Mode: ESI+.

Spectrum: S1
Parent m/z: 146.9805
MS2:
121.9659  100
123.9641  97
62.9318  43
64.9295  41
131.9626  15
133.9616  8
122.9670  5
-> Likely inorganic or metal-containing ion. (p = 0.80). Eluted at 10.5 min.

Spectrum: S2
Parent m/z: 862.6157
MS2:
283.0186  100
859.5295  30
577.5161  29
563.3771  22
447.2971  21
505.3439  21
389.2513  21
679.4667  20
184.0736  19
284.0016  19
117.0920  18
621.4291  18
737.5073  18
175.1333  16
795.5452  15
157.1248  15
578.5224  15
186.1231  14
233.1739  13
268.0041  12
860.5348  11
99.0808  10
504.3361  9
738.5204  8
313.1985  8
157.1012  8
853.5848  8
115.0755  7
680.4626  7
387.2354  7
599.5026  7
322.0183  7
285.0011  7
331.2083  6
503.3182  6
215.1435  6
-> No annotation. Eluted at 10.8 min.

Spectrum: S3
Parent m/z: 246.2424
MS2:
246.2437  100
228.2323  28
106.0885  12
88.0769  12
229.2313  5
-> Composition C14H32NO2+; not identified further. A better scan would help confirm this. Eluted at 5.1 min.

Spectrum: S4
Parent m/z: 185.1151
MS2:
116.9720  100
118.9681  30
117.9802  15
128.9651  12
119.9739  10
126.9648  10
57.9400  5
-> Likely inorganic or metal-containing ion. (p = 0.80). Eluted at 10.9 min.

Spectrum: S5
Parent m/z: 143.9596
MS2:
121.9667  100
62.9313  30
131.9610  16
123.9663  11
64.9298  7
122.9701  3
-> Likely inorganic or metal-containing ion. (p = 0.80). Eluted at 11.0 min.

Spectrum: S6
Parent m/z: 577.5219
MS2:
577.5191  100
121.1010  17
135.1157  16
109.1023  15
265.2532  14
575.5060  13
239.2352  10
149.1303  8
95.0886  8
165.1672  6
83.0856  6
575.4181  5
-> Likely formula C37H70O5 ([M+H-H2O]+, ion C37H69O4+). Eluted at 10.2 min.

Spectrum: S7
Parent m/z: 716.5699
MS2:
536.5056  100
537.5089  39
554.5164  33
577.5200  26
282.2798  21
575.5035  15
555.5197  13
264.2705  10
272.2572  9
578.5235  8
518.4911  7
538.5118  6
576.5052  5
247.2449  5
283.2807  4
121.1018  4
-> Likely the lipid HexCer 34:1;O3 (C40H77NO9, [M+H]+). A better scan would help confirm this. (p = 0.80). Eluted at 10.2 min.
Peak assignments: 121.1018 = C9H13+; 264.2705 = C18H34N+; 272.2572 = C16H34NO2+; 282.2798 = C18H36NO+; 518.4911 = C34H64NO2+; 536.5056 = C34H66NO3+; 554.5164 = C34H68NO4+; 575.5035 = C37H67O4+; 577.5200 = C37H69O4+

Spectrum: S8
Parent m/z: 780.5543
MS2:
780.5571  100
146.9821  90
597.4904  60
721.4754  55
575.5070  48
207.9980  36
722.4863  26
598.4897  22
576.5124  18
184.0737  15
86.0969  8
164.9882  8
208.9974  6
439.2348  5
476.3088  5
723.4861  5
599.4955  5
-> A weak lead: PC 34:2, C42H80NO8P, [M+Na]+. (p = 0.60). Eluted at 8.8 min.
Peak assignments: 86.0969 = C5H12N+; 146.9821 = C2H5NaO4P+; 207.9980 = C3H8NNaO6P+; 208.9974 = C7H7NaO4P+; 476.3088 = C22H48NNaO6P+; 597.4904 = C39H65O4+; 598.4897 = C33H70NNaO4P+; 721.4754 = C39H71NaO8P+ loss of C3H9N; 722.4863 = C39H72NaO8P+•; 780.5571 = C42H80NNaO8P+ precursor

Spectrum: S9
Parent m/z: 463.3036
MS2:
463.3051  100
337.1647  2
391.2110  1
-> [M+Na]+ of C25H44O6; a weak lead is CCCCCCCCCc1ccc(OCCOCCOCCOCCOCCO)cc1 or something close to it. Another ion of the same compound would help confirm this. (p = 0.51). Eluted at 7.6 min.
Peak assignments: 337.1647 = C16H26NaO6+; 391.2110 = C20H32NaO6+ loss of C5H12; 463.3051 = C25H44NaO6+ precursor

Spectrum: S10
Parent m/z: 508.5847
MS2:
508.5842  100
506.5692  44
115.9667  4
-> Ion formula probably C35H74N+. A better scan would help confirm this. Eluted at 10.6 min.

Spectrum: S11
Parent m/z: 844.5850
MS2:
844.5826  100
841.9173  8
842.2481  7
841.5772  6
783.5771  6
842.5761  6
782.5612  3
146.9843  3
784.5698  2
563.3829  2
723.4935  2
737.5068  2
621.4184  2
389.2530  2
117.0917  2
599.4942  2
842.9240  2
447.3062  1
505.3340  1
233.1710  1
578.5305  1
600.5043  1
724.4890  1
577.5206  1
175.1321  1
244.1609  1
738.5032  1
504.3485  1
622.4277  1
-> Ion formula probably C49H83NO8P+. A better scan would help confirm this. Eluted at 10.5 min.

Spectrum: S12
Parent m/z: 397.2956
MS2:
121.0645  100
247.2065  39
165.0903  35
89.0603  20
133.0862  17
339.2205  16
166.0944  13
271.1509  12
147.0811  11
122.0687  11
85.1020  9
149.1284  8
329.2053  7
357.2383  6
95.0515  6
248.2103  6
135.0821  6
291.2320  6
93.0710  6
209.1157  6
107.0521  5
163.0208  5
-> [M+H]+ of C23H40O5; a weak lead is nonoxynol 4, CCCCCCCCCc1ccc(OCCOCCOCCOCCO)cc1 or something close to it. (p = 0.51). Eluted at 7.7 min.
Peak assignments: 85.1020 = C6H13+; 93.0710 = C7H9+; 121.0645 = C8H9O+; 147.0811 = C10H11O+; 165.0903 = C10H13O2+; 247.2065 = C17H27O+; 291.2320 = C19H31O2+
Candidates for C23H40O5 [M+H]+, with the chance of each: CCCCCCC(C)(C)c1ccc(OCCOCCOCCOCCO)cc1 25%; nonoxynol 4, CCCCCCCCCc1ccc(OCCOCCOCCOCCO)cc1 19%; something else 56%

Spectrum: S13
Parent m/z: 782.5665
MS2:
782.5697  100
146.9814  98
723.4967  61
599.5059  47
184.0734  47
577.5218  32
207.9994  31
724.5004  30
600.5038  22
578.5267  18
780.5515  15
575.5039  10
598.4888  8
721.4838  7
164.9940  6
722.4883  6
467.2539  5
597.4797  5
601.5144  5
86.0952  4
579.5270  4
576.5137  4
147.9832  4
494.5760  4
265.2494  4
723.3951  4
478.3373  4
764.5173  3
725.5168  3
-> Likely the lipid PC 34:1 (C42H82NO8P, [M+Na]+). (p = 0.85). Eluted at 10.4 min.
Peak assignments: 146.9814 = C2H5NaO4P+; 467.2539 = C23H41NaO6P+; 599.5059 = C39H67O4+; 723.4967 = C39H73NaO8P+ loss of C3H9N; 782.5697 = C42H82NNaO8P+ precursor

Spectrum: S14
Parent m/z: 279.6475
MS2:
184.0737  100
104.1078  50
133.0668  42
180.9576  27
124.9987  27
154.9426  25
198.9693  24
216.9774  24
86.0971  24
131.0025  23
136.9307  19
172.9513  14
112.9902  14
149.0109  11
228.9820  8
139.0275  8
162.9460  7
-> Not annotated. Eluted at 6.9 min.

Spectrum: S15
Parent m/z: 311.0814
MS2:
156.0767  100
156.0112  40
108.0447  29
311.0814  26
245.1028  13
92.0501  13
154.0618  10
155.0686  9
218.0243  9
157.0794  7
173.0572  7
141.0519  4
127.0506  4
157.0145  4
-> Likely Sulfadimethoxine, COc1cc(NS(=O)(=O)c2ccc(N)cc2)nc(OC)n1 (C12H14N4O4S, [M+H]+). Likely class: Benzene and substituted derivatives. (p = 0.79). Eluted at 4.4 min.
Peak assignments: 92.0501 = C6H6N+; 108.0447 = C6H6NO+; 154.0618 = C6H8N3O2+; 156.0112 = C6H6NO2S+; 156.0767 = C6H10N3O2+; 218.0243 = C6H8N3O4S+ loss of C6H7N; 245.1028 = C12H13N4O2+ loss of H2O2S; 311.0814 = C12H15N4O4S+ precursor
Candidates for C12H14N4O4S [M+H]+, with the chance of each: Sulfadimethoxine, COc1cc(NS(=O)(=O)c2ccc(N)cc2)nc(OC)n1 79%; sulphamoprine, COc1cc(OC)nc(NS(=O)(=O)c2ccc(N)cc2)n1 9%; Sulfadoxine, COc1ncnc(NS(=O)(=O)c2ccc(N)cc2)c1OC 5%; something else 7%

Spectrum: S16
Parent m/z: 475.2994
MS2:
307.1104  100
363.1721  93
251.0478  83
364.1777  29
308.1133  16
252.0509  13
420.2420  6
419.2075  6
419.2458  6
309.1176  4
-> Likely formula C28H43O4P ([M+H]+, ion C28H44O4P+). Likely class: Organic phosphoric acids and derivatives. (p = 0.90). Eluted at 8.4 min.
Peak assignments: 307.1104 = C16H20O4P+; 363.1721 = C20H28O4P+
Candidates for C28H43O4P [M+H]+, with the chance of each: bis(2,4-ditert-butylphenyl) hydrogen phosphate, CC(C)(C)c1ccc(OP(=O)(O)Oc2ccc(C(C)(C)C)cc2C(C)(C)C)c(C(C)(C)C)c1 30%; bis(2,6-ditert-butylphenyl) hydrogen phosphate, CC(C)(C)c1cccc(C(C)(C)C)c1OP(=O)(O)Oc1c(C(C)(C)C)cccc1C(C)(C)C 7%; CC(C)(C)CC(C)(C)c1ccc(OP(=O)(O)Oc2ccc(C(C)(C)CC(C)(C)C)cc2)cc1 4%; bis(3,5-ditert-butylphenyl) hydrogen phosphate, CC(C)(C)c1cc(OP(=O)(O)Oc2cc(C(C)(C)C)cc(C(C)(C)C)c2)cc(C(C)(C)C)c1 3%; something else 56%

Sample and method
Source given for the study: food metagenome
Instrument: maXis
Run details: method: C18 reverse phase UHPLC, ESI positive, Bruker maXis impact HD; setting: solid material, frozen; material: Naan_Indian_flatbread; food category: food_source_complex; extract: ethanol-water (19:1)
Project: GFOP - Food - Beverage - Data set 1
Tags: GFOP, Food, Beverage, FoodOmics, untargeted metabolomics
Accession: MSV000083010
